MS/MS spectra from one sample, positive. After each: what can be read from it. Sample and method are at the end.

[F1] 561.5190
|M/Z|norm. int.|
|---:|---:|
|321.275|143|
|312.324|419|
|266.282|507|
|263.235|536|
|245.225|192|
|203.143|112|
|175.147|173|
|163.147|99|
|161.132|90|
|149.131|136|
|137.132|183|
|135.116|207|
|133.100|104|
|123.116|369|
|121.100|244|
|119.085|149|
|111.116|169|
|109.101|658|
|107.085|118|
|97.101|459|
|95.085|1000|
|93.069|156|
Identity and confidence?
Formula candidates: C37H69O3+ (83% of fragment height). Assuming C37H69O3+: assigned ions: 263.235 C18H31O+, 245.225 C18H29+, 203.143 C14H19O+, 175.147 C13H19+, 163.147 C12H19+, 161.132 C12H17+, 149.131 C11H17+, 137.132 C10H17+, 135.116 C10H15+, 133.100 C10H13+, 123.116 C9H15+, 121.100 C9H13+, 119.085 C9H11+, 111.116 C8H15+, 109.101 C8H13+, 107.085 C8H11+, 97.101 C7H13+, 95.085 C7H11+, 93.069 C7H9+. Retention 3676 s.

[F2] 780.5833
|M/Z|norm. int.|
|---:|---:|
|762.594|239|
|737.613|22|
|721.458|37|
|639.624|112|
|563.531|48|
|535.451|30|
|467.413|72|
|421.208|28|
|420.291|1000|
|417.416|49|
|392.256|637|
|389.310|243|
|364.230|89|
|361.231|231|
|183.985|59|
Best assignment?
Best ion formula, uncertain: C45H83NO7P+. Class: Glycerophospholipids. (p = 0.72). Retention 3678 s.
Assigned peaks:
- m/z 392.256 C26H34NO2+

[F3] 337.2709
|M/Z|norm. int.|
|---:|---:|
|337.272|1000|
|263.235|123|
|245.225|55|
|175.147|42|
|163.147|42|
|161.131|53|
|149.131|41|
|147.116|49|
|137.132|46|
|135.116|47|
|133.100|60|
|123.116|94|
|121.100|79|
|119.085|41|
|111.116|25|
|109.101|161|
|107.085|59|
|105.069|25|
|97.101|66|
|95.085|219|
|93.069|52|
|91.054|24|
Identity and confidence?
Likely the lipid MG 18:2 (C21H38O4, [M+H-H2O]+). (p = 0.72). Retention 3678 s.
Assigned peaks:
- m/z 91.054 C7H7+
- m/z 93.069 C7H9+
- m/z 95.085 C7H11+
- m/z 97.101 C7H13+
- m/z 105.069 C8H9+
- m/z 107.085 C8H11+
- m/z 109.101 C8H13+
- m/z 111.116 C8H15+
- m/z 119.085 C9H11+
- m/z 121.100 C9H13+
- m/z 123.116 C9H15+
- m/z 133.100 C10H13+
- m/z 135.116 C10H15+
- m/z 137.132 C10H17+
- m/z 147.116 C11H15+
- m/z 149.131 C11H17+
- m/z 161.131 C12H17+
- m/z 163.147 C12H19+
- m/z 175.147 C13H19+
- m/z 245.225 C18H29+
- m/z 263.235 C18H31O+
- m/z 337.272 C21H37O3+ precursor

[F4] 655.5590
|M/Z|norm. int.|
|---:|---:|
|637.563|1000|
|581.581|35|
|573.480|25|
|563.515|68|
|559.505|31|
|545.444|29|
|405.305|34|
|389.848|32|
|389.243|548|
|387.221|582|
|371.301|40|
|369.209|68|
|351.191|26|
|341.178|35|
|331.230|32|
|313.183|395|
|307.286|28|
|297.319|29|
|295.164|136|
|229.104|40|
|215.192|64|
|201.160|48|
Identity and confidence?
Ion formula C43H75O4+; adduct and structure open. This scan alone may not settle the call. Some main peaks are unassigned, so the spectrum may be mixed. Retention 3679 s.

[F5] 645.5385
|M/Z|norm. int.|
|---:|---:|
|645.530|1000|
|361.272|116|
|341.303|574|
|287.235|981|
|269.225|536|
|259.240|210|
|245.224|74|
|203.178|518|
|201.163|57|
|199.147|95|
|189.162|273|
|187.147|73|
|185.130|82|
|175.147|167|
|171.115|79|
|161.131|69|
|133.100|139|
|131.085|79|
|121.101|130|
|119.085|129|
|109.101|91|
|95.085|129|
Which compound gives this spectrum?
Formula candidates: C41H73O5+ (97% of fragment height). The first would be C41H72O5 as [M+H]+. Assuming C41H73O5+: peaks explained: 361.272 C23H37O3+, 341.303 C21H41O3+, 287.235 C20H31O+, 269.225 C20H29+, 259.240 C19H31+, 245.224 C18H29+, 203.178 C15H23+, 201.163 C15H21+, 199.147 C15H19+, 189.162 C14H21+, 187.147 C14H19+, 185.130 C14H17+, 175.147 C13H19+, 171.115 C13H15+, 161.131 C12H17+, 133.100 C10H13+, 131.085 C10H11+, 121.101 C9H13+, 119.085 C9H11+, 109.101 C8H13+, 95.085 C7H11+. Retention 3684 s.

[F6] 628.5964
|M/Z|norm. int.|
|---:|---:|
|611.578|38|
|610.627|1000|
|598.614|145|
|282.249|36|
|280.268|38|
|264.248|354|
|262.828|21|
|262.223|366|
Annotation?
Ion formula C42H78NO2+; adduct and structure open. This scan alone may not settle the call. Some main peaks are unassigned, so the spectrum may be mixed. Retention 3686 s.

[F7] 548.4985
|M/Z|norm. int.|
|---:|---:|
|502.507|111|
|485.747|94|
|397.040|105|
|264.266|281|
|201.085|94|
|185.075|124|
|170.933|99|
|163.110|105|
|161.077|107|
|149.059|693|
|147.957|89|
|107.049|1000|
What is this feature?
[M+NH4]+ of C35H62O3; a weak lead is Irganox 1076, CCCCCCCCCCCCCCCCCCOC(=O)CCc1cc(C(C)(C)C)c(O)c(C(C)(C)C)c1 or something close to it. Class: Fatty Acyls. This scan alone may not settle the call. (p = 0.62). Retention 3687 s.
Assigned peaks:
- m/z 107.049 C7H7O+
- m/z 149.059 C9H9O2+
- m/z 163.110 C11H15O+
Chance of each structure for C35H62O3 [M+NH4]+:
- Irganox 1076, CCCCCCCCCCCCCCCCCCOC(=O)CCc1cc(C(C)(C)C)c(O)c(C(C)(C)C)c1, p=62%
- CCCCCCCCCCCC(CCCCCC)OC(=O)CCc1cc(C(C)(C)C)c(O)c(C(C)(C)C)c1, p=4%
- not listed, p=34%

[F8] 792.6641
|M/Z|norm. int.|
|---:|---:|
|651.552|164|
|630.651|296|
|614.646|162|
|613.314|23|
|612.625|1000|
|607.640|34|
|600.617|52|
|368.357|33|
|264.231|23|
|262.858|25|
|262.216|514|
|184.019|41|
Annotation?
Tentatively the lipid HexCer 42:2;O2 (C48H91NO8, [M+H-H2O]+). (p = 0.69). Retention 3694 s.
Assigned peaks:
- m/z 262.216 C17H28NO+
- m/z 612.625 C39H82NO3+
- m/z 630.651 C43H84NO+
- m/z 651.552 C40H75O6+

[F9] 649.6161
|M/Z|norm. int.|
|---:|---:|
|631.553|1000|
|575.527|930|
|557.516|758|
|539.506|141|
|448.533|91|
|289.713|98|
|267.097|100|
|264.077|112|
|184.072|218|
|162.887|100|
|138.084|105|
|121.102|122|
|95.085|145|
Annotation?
Likely inorganic or metal-containing ion. (p = 0.65). Retention 3694 s.

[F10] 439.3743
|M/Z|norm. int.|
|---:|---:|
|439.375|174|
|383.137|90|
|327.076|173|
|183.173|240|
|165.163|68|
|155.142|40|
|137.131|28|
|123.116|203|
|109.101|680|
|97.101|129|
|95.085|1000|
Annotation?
Best ion formula, uncertain: C27H51O4+. Class: Glycerolipids. (p = 0.80). Retention 3695 s.
Assigned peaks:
- m/z 95.085 C7H11+
- m/z 97.101 C7H13+
- m/z 109.101 C8H13+
- m/z 123.116 C9H15+
- m/z 155.142 C10H19O+
- m/z 165.163 C12H21+
- m/z 183.173 C12H23O+
- m/z 439.375 C27H51O4+ precursor

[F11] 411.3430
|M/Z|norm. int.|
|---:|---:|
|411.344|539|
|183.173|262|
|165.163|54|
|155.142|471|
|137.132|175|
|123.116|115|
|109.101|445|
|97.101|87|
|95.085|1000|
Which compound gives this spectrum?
Best ion formula, uncertain: C25H47O4+. Retention 3698 s.
Assigned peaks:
- m/z 95.085 C7H11+
- m/z 97.101 C7H13+
- m/z 109.101 C8H13+
- m/z 123.116 C9H15+
- m/z 137.132 C10H17+
- m/z 155.142 C10H19O+
- m/z 165.163 C12H21+
- m/z 183.173 C12H23O+
- m/z 411.344 C25H47O4+ precursor

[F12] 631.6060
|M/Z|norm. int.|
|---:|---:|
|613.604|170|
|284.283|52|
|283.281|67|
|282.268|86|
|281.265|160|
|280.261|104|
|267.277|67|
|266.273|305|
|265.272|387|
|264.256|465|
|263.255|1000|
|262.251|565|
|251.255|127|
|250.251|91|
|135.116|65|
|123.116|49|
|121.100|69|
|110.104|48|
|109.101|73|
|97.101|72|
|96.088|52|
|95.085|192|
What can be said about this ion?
Low-mass fragments fit 135.116 C10H15+, 121.100 C9H13+, 109.101 C8H13+, 97.101 C7H13+, 95.085 C7H11+. Retention 3698 s.

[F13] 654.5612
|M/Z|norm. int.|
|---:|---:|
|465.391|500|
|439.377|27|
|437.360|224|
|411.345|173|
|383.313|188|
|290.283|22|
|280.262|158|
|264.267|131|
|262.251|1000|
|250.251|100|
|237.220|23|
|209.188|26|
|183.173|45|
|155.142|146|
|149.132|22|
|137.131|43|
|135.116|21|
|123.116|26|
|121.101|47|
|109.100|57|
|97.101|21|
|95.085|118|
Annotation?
Best ion formula, uncertain: C39H76NO6+. Class: Glycerolipids. (p = 0.81). Retention 3716 s.
Assigned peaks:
- m/z 95.085 C7H11+
- m/z 109.100 C8H13+
- m/z 121.101 C9H13+
- m/z 137.131 C10H17+
- m/z 155.142 C10H19O+
- m/z 183.173 C12H23O+
- m/z 250.251 C17H32N+
- m/z 262.251 C18H32N+
- m/z 264.267 C18H34N+
- m/z 280.262 C18H34NO+
- m/z 383.313 C23H43O4+
- m/z 411.345 C25H47O4+
- m/z 437.360 C27H49O4+
- m/z 465.391 C29H53O4+

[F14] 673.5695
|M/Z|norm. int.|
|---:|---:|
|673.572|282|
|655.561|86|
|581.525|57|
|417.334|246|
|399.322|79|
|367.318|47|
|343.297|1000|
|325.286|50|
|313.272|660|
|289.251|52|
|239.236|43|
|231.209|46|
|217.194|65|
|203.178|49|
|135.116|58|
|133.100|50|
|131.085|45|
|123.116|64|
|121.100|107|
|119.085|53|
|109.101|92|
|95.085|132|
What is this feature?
Ion C43H77O5+, likely [M+H]+ of C43H76O5; structure open. Class: Glycerolipids. (p = 0.89). Retention 3733 s.
Assigned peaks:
- m/z 95.085 C7H11+
- m/z 109.101 C8H13+
- m/z 119.085 C9H11+
- m/z 121.100 C9H13+
- m/z 123.116 C9H15+
- m/z 131.085 C10H11+
- m/z 133.100 C10H13+
- m/z 135.116 C10H15+
- m/z 203.178 C15H23+
- m/z 217.194 C16H25+
- m/z 231.209 C17H27+
- m/z 239.236 C16H31O+
- m/z 289.251 C20H33O+
- m/z 313.272 C19H37O3+
- m/z 325.286 C24H37+
- m/z 343.297 C24H39O+
- m/z 367.318 C23H43O3+
- m/z 399.322 C27H43O2+
- m/z 417.334 C27H45O3+
- m/z 581.525 C40H69O2+
- m/z 655.561 C43H75O4+
- m/z 673.572 C43H77O5+ precursor

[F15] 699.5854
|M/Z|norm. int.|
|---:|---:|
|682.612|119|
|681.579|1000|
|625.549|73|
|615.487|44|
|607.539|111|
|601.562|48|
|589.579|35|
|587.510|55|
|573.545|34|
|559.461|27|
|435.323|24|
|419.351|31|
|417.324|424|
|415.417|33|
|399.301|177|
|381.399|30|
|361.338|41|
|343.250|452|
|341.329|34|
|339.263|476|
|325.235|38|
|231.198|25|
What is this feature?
Ion formula C45H79O5+; adduct and structure open. This scan alone may not settle the call. Retention 3751 s.

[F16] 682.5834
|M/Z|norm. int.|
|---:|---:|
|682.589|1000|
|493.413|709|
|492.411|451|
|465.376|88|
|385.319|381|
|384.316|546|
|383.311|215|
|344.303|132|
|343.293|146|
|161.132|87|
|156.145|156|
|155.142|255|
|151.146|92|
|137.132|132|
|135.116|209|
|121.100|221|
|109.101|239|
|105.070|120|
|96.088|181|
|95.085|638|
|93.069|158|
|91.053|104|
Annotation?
Best ion formula, uncertain: C41H78NO6+. The selected precursor is its M+2 isotope peak. Retention 3752 s.

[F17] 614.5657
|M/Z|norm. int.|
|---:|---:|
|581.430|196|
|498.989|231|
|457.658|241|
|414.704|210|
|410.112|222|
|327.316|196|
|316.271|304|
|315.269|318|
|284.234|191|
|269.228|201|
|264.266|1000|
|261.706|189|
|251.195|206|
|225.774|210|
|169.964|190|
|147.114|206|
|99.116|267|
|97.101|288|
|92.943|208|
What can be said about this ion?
Best ion formula, uncertain: C37H76NO5+. Retention 3756 s.

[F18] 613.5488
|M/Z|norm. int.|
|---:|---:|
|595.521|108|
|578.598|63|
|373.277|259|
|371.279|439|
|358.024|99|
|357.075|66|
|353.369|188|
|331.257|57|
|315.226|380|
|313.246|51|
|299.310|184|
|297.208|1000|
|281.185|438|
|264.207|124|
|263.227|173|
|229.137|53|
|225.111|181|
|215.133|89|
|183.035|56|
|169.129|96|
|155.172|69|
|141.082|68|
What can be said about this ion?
Best ion formula, uncertain: C41H73O3+. This ion alone may not settle the call. Some main peaks are unassigned, so the spectrum may be mixed. Retention 3757 s.

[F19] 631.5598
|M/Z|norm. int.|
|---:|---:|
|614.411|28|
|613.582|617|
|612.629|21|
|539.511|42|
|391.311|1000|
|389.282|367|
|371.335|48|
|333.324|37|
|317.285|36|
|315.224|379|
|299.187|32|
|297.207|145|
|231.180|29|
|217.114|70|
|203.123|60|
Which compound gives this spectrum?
Best ion formula, uncertain: C41H75O4+. Some main peaks are unassigned, so the spectrum may be mixed. Retention 3759 s.

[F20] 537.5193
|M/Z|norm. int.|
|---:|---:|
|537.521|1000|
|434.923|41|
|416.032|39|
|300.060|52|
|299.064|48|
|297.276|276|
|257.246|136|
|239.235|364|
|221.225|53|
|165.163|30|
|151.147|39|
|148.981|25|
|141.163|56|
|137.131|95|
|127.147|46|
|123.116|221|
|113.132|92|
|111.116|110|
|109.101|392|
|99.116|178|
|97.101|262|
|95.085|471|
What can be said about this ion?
Formula candidates: C35H69O3+ (88% of fragment height). The first would be C35H68O3 as [M+H]+. Assuming C35H69O3+: fragment formulas: 297.276 C19H37O2+, 257.246 C16H33O2+, 239.235 C16H31O+, 221.225 C16H29+, 165.163 C12H21+, 151.147 C11H19+, 141.163 C10H21+, 137.131 C10H17+, 127.147 C9H19+, 123.116 C9H15+, 113.132 C8H17+, 111.116 C8H15+, 109.101 C8H13+, 99.116 C7H15+, 97.101 C7H13+, 95.085 C7H11+. Retention 3760 s.

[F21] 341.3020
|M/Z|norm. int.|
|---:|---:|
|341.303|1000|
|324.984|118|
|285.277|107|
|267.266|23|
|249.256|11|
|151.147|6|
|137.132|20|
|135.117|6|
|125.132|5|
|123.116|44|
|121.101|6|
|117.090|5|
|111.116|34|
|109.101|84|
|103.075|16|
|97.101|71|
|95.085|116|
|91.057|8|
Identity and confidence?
Ion formula C21H41O3+; adduct and structure open. Class: Glycerolipids. (p = 1.00). Retention 3760 s.
Assigned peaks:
- m/z 95.085 C7H11+
- m/z 97.101 C7H13+
- m/z 103.075 C5H11O2+
- m/z 109.101 C8H13+
- m/z 111.116 C8H15+
- m/z 117.090 C6H13O2+
- m/z 121.101 C9H13+
- m/z 123.116 C9H15+
- m/z 125.132 C9H17+
- m/z 135.117 C10H15+
- m/z 137.132 C10H17+
- m/z 151.147 C11H19+
- m/z 249.256 C18H33+
- m/z 267.266 C18H35O+
- m/z 285.277 C18H37O2+
- m/z 341.303 C21H41O3+ precursor

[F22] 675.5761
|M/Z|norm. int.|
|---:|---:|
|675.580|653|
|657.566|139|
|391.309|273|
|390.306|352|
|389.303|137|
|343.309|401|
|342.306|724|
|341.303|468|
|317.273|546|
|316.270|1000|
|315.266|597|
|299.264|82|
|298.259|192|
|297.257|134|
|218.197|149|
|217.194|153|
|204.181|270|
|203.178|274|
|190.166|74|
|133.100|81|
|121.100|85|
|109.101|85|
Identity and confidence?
Neutral losses: H2O to 657.566. Low-mass fragments fit 133.100 C10H13+, 121.100 C9H13+, 109.101 C8H13+. Retention 3763 s.

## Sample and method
Organism: Mus musculus
Method: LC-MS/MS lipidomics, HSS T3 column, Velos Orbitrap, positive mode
Strain: C57BL/6J
Material: lung
Title: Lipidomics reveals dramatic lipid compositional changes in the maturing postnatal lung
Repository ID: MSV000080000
